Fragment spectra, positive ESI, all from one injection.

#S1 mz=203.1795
++++ [over 70%]: 144.0808; 203.1794 [C15H23+ (precursor)]. +++ [30 to 70%]: 95.0856 [C7H11+]; 147.1168. ++ [10 to 30%]: 81.0700 [C6H9+]; 105.0699 [C8H9+ (loss of C7H14)]; 107.0856 [C8H11+ (loss of C7H12)]; 109.1011 [C8H13+ (loss of C7H10)]; 119.0854 [C9H11+ (loss of C6H12)]; 121.1010; 133.1010; 161.0960; 161.1325 [C12H17+ (loss of C3H6)]; 175.1117; 175.1474 [C13H19+ (loss of C2H4)]. + [up to 10%]: 93.0698 [C7H9+]; 143.0853; 145.1010; 157.1010; 159.1167; 175.0747; 186.0913.
Result: Ion formula C15H23+; adduct and structure open. (p = 1.00). Observed at 3.4 min.

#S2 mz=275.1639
++++ [over 70%]: 275.1640 [C17H23O3+ (precursor)]. +++ [30 to 70%]: 147.0803 [C10H11O+]. ++ [10 to 30%]: 107.0492 [C7H7O+]; 109.1012 [C8H13+]; 133.0649 [C9H9O+]; 159.0807 [C11H11O+]; 173.0963 [C12H13O+]; 229.1587 [C16H21O+ (loss of CH2O2)]; 257.1530 [C17H21O2+ (loss of H2O)]. + [up to 10%]: 81.0701 [C6H9+]; 95.0857 [C7H11+]; 97.0648 [C6H9O+]; 119.0855 [C9H11+]; 121.0649 [C8H9O+]; 145.1015; 147.1166; 149.0963 [C10H13O+]; 159.1164; 171.1162; 211.1484 [C16H19+ (loss of CH2O2 + H2O)]; 215.1425 [C15H19O+ (loss of C2H4O2)]; 229.1951.
Result: [M+H]+ of C17H22O3; a weak lead is Podocarpic acid, CC1(C(=O)O)CCCC2(C)c3cc(O)ccc3CCC12 or something close to it. (p = 0.51). Observed at 3.5 min.
Structure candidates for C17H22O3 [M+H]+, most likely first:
Podocarpic acid, CC1(C(=O)O)CCCC2(C)c3cc(O)ccc3CCC12 0.33
13-Hydroxy-8,11,13-podocarpatrien-18-oic acid, CC1(C(=O)O)CCCC2(C)c3ccc(O)cc3CCC12 0.16
other 0.51

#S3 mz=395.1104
++++ [over 70%]: 395.1104 [C20H20NaO7+ (precursor)]. ++ [10 to 30%]: 365.1003 [C19H18NaO6+ (loss of CH2O)]. + [up to 10%]: 50.9543; 105.0699 [C8H9+]; 130.0498; 137.0598 [C8H9O2+]; 188.9030; 241.8927; 271.0605 [C15H11O5+]; 313.1423; 323.7111; 359.1471.
Result: Tentative composition C20H20NaO7+. (p = 0.88). Observed at 3.6 min.

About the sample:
Source given for the study: environmental samples
Instrument: Q Exactive
Study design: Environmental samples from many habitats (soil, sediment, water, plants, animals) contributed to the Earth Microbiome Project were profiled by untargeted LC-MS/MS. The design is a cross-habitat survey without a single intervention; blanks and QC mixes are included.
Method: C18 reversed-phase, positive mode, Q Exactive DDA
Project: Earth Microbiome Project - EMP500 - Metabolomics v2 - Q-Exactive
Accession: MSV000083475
